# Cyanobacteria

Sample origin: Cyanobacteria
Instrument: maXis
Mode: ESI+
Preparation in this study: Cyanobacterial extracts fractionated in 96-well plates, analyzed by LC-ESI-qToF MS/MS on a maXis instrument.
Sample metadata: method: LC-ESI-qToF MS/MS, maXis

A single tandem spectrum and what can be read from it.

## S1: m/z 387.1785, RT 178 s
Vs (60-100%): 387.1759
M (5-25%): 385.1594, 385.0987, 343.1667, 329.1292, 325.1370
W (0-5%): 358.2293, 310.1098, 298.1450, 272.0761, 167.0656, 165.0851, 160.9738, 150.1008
Ion formula probably C20H28NaO6+. A better scan would help confirm this.
